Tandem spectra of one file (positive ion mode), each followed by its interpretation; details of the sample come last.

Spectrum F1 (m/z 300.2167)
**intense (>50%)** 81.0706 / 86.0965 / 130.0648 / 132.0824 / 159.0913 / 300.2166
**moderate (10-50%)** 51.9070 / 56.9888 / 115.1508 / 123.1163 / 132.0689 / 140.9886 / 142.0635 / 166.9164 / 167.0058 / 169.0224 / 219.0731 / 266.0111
Tentative composition C16H30NO4+. A better scan would help confirm this. Much of the strong signal is not assigned to this ion. tR 2.4 min. Energy setting: 15.

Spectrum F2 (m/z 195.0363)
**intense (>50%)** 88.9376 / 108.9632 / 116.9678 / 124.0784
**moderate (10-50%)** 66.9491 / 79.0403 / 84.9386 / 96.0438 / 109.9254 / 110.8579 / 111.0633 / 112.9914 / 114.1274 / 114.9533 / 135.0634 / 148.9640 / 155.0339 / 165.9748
Likely inorganic or metal-containing ion. A better scan would help confirm this. Estimated probability 0.78. tR 2.2 min. Energy setting: 15.

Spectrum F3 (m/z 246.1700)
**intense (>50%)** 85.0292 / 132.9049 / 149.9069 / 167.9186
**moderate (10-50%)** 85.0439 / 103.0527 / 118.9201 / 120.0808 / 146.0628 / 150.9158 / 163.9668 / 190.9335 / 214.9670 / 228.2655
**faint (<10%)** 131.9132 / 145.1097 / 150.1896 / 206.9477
Tentative composition C12H24NO4+. A better scan would help confirm this. Much of the strong signal is not assigned to this ion. tR 2.3 min. Energy setting: 15.

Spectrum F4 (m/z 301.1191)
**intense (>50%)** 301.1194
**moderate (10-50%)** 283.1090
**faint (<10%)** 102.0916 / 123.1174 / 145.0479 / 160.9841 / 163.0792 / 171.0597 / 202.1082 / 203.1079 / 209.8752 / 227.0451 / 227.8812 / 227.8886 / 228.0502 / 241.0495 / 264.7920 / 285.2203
Losses from the precursor: H2O to 283.1090. tR 2.3 min. Energy setting: 15.

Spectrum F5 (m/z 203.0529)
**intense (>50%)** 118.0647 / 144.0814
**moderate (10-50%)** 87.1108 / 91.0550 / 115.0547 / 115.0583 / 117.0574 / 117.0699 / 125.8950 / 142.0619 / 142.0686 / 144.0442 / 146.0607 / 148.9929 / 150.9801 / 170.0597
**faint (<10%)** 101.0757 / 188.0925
No annotation. tR 1.4 min. Energy setting: 15.

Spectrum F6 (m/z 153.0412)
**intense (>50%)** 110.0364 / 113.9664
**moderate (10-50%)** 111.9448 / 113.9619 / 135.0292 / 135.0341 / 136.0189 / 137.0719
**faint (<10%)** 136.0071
Losses from the precursor: HNCO to 110.0364. tR 1.9 min. Energy setting: 15.

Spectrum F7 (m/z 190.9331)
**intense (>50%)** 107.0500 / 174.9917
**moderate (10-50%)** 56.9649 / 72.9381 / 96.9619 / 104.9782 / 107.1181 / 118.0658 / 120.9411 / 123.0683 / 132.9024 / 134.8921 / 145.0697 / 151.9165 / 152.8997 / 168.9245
No annotation. tR 1.4 min. Energy setting: 15.

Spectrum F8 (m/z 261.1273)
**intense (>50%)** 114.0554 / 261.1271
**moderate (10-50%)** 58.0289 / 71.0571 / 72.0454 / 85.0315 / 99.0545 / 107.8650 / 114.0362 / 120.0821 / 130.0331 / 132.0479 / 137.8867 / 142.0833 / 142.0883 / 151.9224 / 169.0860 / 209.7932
Tentative composition C11H21N2O3S+. Possibly formed in the source. tR 2.1 min. Energy setting: 15.

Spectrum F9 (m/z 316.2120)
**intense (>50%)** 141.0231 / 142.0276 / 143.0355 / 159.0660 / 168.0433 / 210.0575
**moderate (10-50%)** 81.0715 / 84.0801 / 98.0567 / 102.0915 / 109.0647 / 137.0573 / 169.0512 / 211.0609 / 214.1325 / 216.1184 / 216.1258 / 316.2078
Tentative composition C16H30NO5+. A better scan would help confirm this. tR 2.2 min. Energy setting: 15.

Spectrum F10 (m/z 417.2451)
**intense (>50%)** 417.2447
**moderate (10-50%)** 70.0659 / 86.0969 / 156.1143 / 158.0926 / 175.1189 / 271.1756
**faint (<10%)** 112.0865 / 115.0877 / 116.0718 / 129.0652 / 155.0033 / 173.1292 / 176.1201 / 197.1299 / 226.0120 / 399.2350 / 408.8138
C17H33N6O6+; most likely C17H32N6O6 as [M+H]+. No structure assigned. Likely class: Polypeptides. Estimated probability 0.87. tR 2.0 min. Energy setting: 15.
Peaks: 417.2447 C17H33N6O6+ (precursor) | 399.2350 C17H31N6O5+ (H2O lost) | 197.1299 C10H17N2O2+ | 175.1189 C6H15N4O2+ | 173.1292 C8H17N2O2+ | 158.0926 C6H12N3O2+ | 156.1143 C7H14N3O+ | 116.0718 C5H10NO2+ | 115.0877 C5H11N2O+ | 112.0865 C5H10N3+ | 86.0969 C5H12N+ | 70.0659 C4H8N+

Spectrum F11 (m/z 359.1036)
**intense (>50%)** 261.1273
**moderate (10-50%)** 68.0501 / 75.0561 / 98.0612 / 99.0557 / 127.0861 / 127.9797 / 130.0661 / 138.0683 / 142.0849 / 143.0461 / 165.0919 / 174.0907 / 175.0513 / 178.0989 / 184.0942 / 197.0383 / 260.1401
Tentative composition C11H24N2O7PS+. Estimated probability 0.58. tR 2.1 min. Energy setting: 15.
Structure candidates for C11H23N2O7PS [M+H]+, most likely first: Phosphopantetheine, CC(C)(COP(=O)(O)O)C(O)C(=O)NCCC(=O)NCCS (47%) | not listed (53%)
Peaks: 261.1273 C11H21N2O3S+ (H3PO4 lost) | 197.0383 C8H9N2O2S+ | 175.0513 C9H7N2O2+ | 165.0919 C10H13O2+ | 143.0461 C5H7N2O3+ | 130.0661 C9H8N+ | 127.9797 C4H2NO2S+ | 127.0861 C6H11N2O+ | 99.0557 C4H7N2O+ | 98.0612 C5H8NO+ | 75.0561 C2H7N2O+ | 68.0501 C4H6N+

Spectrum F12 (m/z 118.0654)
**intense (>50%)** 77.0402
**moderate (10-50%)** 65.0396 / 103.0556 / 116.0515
Tentative composition C8H8N+. A better scan would help confirm this. tR 1.8 min. Energy setting: 15.

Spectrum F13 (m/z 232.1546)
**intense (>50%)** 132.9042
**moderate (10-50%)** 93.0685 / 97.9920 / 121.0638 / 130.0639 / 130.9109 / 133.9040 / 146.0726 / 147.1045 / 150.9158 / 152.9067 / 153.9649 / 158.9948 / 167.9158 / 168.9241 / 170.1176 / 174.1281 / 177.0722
The ion is C11H22NO4+. A better scan would help confirm this. Much of the strong signal is not assigned to this ion. tR 2.1 min. Energy setting: 15.

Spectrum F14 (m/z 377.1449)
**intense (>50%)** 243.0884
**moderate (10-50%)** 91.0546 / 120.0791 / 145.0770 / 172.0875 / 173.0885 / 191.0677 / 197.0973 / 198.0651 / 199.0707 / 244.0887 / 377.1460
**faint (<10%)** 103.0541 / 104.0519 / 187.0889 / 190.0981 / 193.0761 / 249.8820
[M+H]+ of C17H20N4O6, probably Riboflavin, Cc1cc2nc3c(=O)[nH]c(=O)nc-3n(CC(O)C(O)C(O)CO)c2cc1C. Likely class: Pteridines and derivatives. Estimated probability 0.73. tR 2.3 min. Energy setting: 15.
Structure candidates for C17H20N4O6 [M+H]+, most likely first: Riboflavin, Cc1cc2nc3c(=O)[nH]c(=O)nc-3n(CC(O)C(O)C(O)CO)c2cc1C (73%) | Cc1cc2nc3[nH]c(=O)n(CC(O)C(O)C(O)CO)c(=O)c3nc2cc1C (5%) | Cc1cc2nc(-c3nnco3)c(=O)n(CC(O)C(O)C(O)CO)c2cc1C (5%) | Cc1cc2nc3c(=O)[nH]c(=O)[nH]c3nc2cc1CCC(O)C(O)C(O)CO (3%) | not listed (14%)
Peaks: 377.1460 C17H21N4O6+ (precursor) | 244.0887 C16H10N3+ | 243.0884 C12H11N4O2+ (piece *n1c2nc(=O)[nH]c(=O)c-2nc2cc(C)c(C)cc21) | 197.0973 C14H13O+ | 193.0761 C13H9N2+ | 191.0677 C6H11N2O5+ | 190.0981 C10H12N3O+ | 172.0875 C10H10N3+ | 145.0770 C9H9N2+ | 103.0541 C8H7+ | 91.0546 C7H7+

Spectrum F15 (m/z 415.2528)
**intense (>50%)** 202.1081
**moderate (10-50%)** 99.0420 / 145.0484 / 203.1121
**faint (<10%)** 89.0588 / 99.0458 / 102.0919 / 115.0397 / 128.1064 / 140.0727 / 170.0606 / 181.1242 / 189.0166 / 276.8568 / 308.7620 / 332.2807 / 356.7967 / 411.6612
The ion is C18H39O10+. A better scan would help confirm this. Much of the strong signal is not assigned to this ion. tR 2.5 min. Energy setting: 15.

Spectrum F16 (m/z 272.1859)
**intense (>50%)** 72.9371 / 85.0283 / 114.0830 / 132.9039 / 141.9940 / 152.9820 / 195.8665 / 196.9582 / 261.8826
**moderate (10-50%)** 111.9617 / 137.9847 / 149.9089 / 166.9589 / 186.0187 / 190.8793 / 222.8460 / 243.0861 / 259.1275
Tentative composition C14H26NO4+. A better scan would help confirm this. Much of the strong signal is not assigned to this ion. tR 2.4 min. Energy setting: 15.

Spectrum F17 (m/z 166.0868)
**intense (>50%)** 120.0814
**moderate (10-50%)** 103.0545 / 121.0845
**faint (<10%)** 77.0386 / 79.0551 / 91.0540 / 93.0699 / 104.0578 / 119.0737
Losses from the precursor: CH2O2 to 120.0814. tR 2.0 min. Energy setting: 15.

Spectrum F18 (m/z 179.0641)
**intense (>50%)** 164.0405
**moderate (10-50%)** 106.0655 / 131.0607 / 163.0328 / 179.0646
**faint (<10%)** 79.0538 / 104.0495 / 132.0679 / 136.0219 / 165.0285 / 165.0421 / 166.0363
Tentative composition C9H11N2S+. Estimated probability 0.50. tR 2.5 min. Energy setting: 15.
Structure candidates for C9H10N2S [M+H]+, most likely first: 6-methyl-2-methylsulfanyl-1H-benzimidazole, CSc1nc2ccc(C)cc2[nH]1 (10%) | not listed (90%)
Peaks: 179.0646 C9H11N2S+ (precursor) | 164.0405 C8H8N2S+• | 163.0328 C8H7N2S+ (CH4 lost) | 131.0607 C8H7N2+ (CH4S lost) | 106.0655 C7H8N+ (C2H3NS lost)

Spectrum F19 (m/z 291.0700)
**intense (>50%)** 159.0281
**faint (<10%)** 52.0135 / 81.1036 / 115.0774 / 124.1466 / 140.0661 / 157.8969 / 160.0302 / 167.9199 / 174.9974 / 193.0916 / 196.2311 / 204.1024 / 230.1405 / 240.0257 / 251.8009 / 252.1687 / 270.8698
[M+Na]+ of C10H12N4O5, probably Inosine, O=c1nc[nH]c2c1ncn2C1OC(CO)C(O)C1O. Likely class: Purine nucleosides. This ion alone may not settle the call. Estimated probability 0.82. tR 1.6 min. Energy setting: 15.
Peaks: 159.0281 C5H4N4NaO+

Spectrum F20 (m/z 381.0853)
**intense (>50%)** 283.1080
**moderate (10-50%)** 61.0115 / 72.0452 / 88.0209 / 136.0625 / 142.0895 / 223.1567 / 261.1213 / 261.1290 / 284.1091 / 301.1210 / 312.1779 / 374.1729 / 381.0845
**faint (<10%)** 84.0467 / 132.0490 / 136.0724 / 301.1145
C11H23N2NaO7PS+; most likely C11H23N2O7PS as [M+Na]+. No structure assigned. tR 2.1 min. Energy setting: 15.

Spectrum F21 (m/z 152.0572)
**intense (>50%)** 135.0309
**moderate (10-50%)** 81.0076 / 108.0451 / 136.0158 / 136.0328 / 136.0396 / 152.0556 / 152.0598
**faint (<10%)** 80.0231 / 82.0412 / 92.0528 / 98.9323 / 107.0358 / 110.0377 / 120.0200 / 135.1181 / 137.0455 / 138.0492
Losses from the precursor: NH3 to 135.0309. tR 1.6 min. Energy setting: 15.

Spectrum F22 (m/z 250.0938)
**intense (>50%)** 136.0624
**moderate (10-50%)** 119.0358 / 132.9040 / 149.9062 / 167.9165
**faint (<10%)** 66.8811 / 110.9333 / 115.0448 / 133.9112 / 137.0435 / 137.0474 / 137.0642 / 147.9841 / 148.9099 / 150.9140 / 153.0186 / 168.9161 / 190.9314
Tentative composition C10H12N5O3+. A better scan would help confirm this. Estimated probability 0.77. tR 2.0 min. Energy setting: 15.
Peaks: 136.0624 C5H6N5+ | 119.0358 C5H3N4+

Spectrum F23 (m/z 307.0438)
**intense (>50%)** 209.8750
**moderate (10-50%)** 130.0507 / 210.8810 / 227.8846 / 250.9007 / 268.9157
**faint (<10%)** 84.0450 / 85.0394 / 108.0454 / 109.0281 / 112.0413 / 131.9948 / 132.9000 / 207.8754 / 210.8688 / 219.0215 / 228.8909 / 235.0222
Tentative composition C10H12KN4O5+. This ion alone may not settle the call. Much of the strong signal is not assigned to this ion. tR 1.4 min. Energy setting: 15.

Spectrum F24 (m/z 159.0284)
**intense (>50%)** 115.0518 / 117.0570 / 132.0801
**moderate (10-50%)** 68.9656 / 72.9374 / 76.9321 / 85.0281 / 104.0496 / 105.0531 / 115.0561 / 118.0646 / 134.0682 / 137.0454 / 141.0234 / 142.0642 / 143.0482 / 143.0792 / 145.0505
Tentative composition C6H7O5+. Much of the strong signal is not assigned to this ion. tR 1.7 min. Energy setting: 15.

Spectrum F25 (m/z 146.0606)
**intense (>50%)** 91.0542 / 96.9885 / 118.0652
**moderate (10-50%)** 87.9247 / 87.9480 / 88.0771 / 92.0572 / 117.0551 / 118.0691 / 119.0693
Losses from the precursor: CO to 118.0652. tR 2.2 min. Energy setting: 15.

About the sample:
Acquired on: Waters SYNAPT G2-S
